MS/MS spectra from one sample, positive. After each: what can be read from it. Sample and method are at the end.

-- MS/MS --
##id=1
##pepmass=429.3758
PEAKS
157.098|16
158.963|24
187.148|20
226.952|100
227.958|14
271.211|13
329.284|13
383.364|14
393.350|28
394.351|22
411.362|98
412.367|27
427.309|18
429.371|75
Tentative composition C29H49O2+. Retention 633 s.

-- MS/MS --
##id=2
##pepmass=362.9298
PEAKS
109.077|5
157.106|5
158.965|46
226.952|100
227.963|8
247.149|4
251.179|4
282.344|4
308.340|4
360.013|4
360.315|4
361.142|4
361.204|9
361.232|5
Likely inorganic or metal-containing ion. Retention 681 s.

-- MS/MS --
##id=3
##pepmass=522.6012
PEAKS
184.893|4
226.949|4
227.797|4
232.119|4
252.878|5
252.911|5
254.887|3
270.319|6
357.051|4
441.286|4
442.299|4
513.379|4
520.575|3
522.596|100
Tentative composition C36H76N+. A better scan would help confirm this. Retention 651 s.

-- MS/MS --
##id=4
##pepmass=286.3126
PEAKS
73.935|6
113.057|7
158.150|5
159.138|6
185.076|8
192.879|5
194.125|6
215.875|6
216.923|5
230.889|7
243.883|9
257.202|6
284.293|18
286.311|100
Ion formula C18H40NO+; adduct and structure open. A better scan would help confirm this. Retention 610 s.

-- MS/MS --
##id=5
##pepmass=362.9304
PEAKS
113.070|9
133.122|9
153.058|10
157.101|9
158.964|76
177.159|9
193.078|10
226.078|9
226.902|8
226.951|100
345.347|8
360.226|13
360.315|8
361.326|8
Likely inorganic or metal-containing ion. A better scan would help confirm this. Retention 648 s.

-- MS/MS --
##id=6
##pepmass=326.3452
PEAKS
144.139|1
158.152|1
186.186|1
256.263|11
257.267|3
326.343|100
Likely formula C21H43NO ([M+H]+, ion C21H44NO+). Retention 593 s.
Ranked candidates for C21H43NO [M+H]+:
amylamine-C16:0, CCCCCCCCCCCCCCCC(=O)NCCCCC 16%
N-(3-methylbutyl)hexadecanamide, CCCCCCCCCCCCCCCC(=O)NCCC(C)C 10%
CCCCCCCCCCCCCCCC(=O)NCC(C)CC (in silico) 6%
not listed 68%
Peaks:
144.139: C8H18NO+
158.152: C9H20NO+
186.186: C11H24NO+
256.263: C16H34NO+
326.343: C21H44NO+ precursor

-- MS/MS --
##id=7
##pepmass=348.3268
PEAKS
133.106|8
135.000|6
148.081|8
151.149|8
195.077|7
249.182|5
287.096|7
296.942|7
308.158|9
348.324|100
Ion formula C21H43NNaO+; adduct and structure open. This ion alone may not settle the call. Retention 591 s.

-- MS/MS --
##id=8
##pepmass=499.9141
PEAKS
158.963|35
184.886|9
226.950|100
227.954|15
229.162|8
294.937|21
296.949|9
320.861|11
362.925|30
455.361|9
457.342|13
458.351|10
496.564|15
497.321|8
Likely inorganic or metal-containing ion. A better scan would help confirm this. Retention 675 s.

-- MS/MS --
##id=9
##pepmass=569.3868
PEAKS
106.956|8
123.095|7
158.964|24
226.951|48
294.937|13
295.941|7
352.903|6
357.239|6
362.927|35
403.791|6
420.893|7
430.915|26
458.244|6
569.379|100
Tentative composition C33H54NaO6+. This ion alone may not settle the call. Much of the strong signal is not assigned to this ion. Retention 628 s.

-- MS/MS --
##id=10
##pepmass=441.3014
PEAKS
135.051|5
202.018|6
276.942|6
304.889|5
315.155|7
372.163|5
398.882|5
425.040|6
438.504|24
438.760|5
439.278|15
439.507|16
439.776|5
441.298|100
Tentative composition C26H42NaO4+. A better scan would help confirm this. Retention 645 s.

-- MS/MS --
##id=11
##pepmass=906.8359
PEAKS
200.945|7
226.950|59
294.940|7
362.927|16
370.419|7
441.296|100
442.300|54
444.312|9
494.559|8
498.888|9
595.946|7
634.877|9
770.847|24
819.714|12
Reads as salt cluster ion (C13H13O26Na14+). A better scan would help confirm this. Retention 658 s.

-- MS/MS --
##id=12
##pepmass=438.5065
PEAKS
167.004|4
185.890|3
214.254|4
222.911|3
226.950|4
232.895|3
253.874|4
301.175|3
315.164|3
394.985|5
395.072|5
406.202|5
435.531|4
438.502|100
Tentative composition C30H64N+. A better scan would help confirm this. Retention 684 s.

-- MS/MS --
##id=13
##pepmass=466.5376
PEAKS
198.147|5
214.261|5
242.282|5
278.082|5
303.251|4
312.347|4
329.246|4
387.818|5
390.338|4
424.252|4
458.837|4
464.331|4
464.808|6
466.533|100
Tentative composition C32H68N+. A better scan would help confirm this. Retention 606 s.

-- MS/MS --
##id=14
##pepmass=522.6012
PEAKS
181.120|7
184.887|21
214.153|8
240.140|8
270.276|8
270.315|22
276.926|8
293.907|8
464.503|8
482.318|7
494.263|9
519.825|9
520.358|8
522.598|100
Tentative composition C36H76N+. A better scan would help confirm this. Retention 620 s.

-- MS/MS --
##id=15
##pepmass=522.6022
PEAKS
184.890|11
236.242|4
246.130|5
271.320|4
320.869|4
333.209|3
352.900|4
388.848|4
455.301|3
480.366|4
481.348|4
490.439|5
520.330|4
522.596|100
Tentative composition C36H76N+. A better scan would help confirm this. Retention 684 s.

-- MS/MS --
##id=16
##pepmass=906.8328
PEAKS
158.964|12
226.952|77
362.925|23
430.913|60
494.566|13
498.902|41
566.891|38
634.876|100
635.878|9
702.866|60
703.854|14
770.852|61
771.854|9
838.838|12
Reads as salt cluster ion (C13H13O26Na14+). Retention 702 s.

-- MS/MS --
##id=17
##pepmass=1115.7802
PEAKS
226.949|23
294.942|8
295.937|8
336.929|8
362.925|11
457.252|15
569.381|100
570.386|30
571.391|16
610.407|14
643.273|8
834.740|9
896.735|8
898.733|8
Tentative composition C66H108NaO12+. This ion alone may not settle the call. Much of the strong signal is not assigned to this ion. Retention 632 s.

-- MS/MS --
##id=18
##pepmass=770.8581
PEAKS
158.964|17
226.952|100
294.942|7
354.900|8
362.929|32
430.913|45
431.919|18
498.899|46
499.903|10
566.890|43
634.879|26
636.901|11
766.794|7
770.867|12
Reads as salt cluster ion (C11H7O18F6Na10+). Retention 685 s.

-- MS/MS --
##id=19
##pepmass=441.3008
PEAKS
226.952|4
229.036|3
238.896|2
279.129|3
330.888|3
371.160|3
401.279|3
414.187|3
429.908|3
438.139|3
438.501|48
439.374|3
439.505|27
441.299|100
Tentative composition C26H42NaO4+. Retention 677 s.

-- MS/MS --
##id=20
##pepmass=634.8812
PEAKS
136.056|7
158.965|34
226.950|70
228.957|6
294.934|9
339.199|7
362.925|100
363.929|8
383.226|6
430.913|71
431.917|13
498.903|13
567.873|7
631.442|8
Likely inorganic or metal-containing ion. Retention 691 s.

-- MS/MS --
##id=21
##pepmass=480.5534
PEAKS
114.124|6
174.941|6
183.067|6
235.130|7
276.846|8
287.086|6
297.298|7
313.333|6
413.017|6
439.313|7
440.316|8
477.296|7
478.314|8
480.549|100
Tentative composition C33H70N+. A better scan would help confirm this. Retention 624 s.

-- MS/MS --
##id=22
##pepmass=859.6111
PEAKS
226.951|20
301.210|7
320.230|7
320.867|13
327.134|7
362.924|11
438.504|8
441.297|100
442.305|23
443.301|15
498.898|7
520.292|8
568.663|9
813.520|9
Ion formula C52H84NaO8+; adduct and structure open. A better scan would help confirm this. Retention 656 s.
Peaks:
327.134: C21H20NaO2+

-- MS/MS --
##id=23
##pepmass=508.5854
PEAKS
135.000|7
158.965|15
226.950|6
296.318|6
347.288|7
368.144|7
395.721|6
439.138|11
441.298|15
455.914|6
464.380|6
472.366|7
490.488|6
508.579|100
Tentative composition C35H74N+. A better scan would help confirm this. Retention 695 s.

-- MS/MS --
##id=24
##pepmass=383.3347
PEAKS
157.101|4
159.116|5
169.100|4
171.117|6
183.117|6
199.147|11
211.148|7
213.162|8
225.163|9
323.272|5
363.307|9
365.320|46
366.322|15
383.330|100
Tentative composition C27H43O+. Retention 580 s.
Ranked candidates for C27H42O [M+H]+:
7-dehydrodesmosterol, CC(C)=CCCC(C)C1CCC2C3=CC=C4CC(O)CCC4(C)C3CCC21C 25%
CC(C)CCCC(C)C1CC=C2C3=C(CCC21C)C1(C)CCC(O)CC1=CC3 11%
CC(C)CCCC(C)C1CCC2C3=CC=C4CC(O)C=CC4(C)C3CCC21C 9%
C=C(C)CCCC(C)C1CCC2C3=CC=C4CCCC(O)C4(C)C3CCC21C 9%
not listed 46%
Peaks:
157.101: C12H13+
159.116: C12H15+
169.100: C13H13+
171.117: C13H15+
183.117: C14H15+
199.147: C15H19+
211.148: C16H19+
213.162: C16H21+
225.163: C17H21+
323.272: C24H35+
365.320: C27H41+
383.330: C27H43O+ precursor

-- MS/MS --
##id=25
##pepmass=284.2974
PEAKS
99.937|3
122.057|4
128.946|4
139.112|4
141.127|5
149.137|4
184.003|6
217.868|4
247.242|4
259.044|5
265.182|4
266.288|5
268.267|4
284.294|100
Ion formula C18H38NO+; adduct and structure open. A better scan would help confirm this. Retention 625 s.

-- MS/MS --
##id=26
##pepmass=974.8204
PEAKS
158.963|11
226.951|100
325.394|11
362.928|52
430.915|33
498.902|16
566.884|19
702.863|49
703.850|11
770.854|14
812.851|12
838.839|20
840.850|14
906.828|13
Tentative composition C63H108NO6+. Much of the strong signal is not assigned to this ion. Retention 708 s.

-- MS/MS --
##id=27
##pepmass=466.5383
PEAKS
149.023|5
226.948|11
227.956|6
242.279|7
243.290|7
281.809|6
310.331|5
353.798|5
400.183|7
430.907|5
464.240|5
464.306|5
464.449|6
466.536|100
Tentative composition C32H68N+. A better scan would help confirm this. Retention 669 s.

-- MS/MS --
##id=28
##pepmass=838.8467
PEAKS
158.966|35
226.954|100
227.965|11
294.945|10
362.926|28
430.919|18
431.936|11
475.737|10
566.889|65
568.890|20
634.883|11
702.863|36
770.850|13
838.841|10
Reads as salt cluster ion (C12H8O20F6Na11+). A better scan would help confirm this. Retention 686 s.

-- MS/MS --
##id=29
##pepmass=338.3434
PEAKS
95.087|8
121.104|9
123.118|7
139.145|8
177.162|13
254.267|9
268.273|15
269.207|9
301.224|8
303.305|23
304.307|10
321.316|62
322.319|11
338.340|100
A weak lead: FA 22:1 amide, C22H43NO, [M+H]+. Retention 618 s.
Peaks:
95.087: C7H11+
123.118: C9H15+
177.162: C13H21+
303.305: C22H39+
321.316: C22H41O+
338.340: C22H44NO+ precursor

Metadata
Source: Cyanobacteria
Instrument: maXis
Preparation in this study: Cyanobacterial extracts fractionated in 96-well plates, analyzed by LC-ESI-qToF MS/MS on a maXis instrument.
Method: LC-ESI-qToF MS/MS, maXis
Title: Cyanobacteria
Accession: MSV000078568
